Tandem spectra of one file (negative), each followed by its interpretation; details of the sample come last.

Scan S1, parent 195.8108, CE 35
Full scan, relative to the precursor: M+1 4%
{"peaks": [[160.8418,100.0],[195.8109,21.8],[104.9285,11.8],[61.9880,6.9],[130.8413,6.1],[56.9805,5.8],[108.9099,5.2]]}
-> Likely inorganic or metal-containing ion. It comes off at 1.0 min.

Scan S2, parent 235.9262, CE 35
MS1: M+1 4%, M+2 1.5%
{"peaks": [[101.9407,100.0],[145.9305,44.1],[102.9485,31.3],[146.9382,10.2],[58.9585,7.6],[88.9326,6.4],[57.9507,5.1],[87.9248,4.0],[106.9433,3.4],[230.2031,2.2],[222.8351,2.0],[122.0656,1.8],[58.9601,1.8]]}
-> Likely inorganic or metal-containing ion. It comes off at 1.1 min.

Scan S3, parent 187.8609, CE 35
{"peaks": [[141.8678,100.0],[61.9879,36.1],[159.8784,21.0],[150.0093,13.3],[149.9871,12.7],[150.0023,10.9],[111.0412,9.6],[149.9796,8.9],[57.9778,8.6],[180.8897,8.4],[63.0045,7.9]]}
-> Likely inorganic or metal-containing ion. It comes off at 1.0 min.

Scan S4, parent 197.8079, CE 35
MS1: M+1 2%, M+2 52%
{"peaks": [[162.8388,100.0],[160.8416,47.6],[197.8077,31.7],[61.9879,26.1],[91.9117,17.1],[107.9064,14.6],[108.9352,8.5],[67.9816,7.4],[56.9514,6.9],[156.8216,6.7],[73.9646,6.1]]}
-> Likely inorganic or metal-containing ion. A better scan would help confirm this. It comes off at 1.1 min.

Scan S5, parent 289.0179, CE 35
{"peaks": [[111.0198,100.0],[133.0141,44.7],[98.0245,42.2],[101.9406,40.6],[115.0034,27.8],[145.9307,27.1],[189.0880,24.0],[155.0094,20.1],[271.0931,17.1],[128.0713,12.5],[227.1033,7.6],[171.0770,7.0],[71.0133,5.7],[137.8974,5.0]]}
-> Unassigned. The spectrum may be mixed. It comes off at 1.0 min.

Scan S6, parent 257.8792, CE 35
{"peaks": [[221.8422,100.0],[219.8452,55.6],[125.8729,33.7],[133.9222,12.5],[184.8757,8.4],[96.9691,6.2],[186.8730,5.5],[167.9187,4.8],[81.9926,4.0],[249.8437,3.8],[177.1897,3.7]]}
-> Likely inorganic or metal-containing ion. The spectrum may be mixed. It comes off at 1.0 min.

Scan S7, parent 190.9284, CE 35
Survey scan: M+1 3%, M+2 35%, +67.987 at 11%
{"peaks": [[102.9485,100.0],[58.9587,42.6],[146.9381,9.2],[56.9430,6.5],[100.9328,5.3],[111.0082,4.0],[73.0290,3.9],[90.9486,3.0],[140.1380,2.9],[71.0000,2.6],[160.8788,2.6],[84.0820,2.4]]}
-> Likely inorganic or metal-containing ion. It comes off at 1.1 min.

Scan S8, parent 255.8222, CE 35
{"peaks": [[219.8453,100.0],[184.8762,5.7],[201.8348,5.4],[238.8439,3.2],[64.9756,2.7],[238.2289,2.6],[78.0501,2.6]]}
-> Likely inorganic or metal-containing ion. It comes off at 1.1 min.

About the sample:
Organism: Vibrio cholerae
Acquired on: Thermo Fusion Orbitrap
Strain: N16961 background
Genotype: wild type
Method: rp neg
Material: bacterial cells
This injection: sample source: Bacterial origin
Study: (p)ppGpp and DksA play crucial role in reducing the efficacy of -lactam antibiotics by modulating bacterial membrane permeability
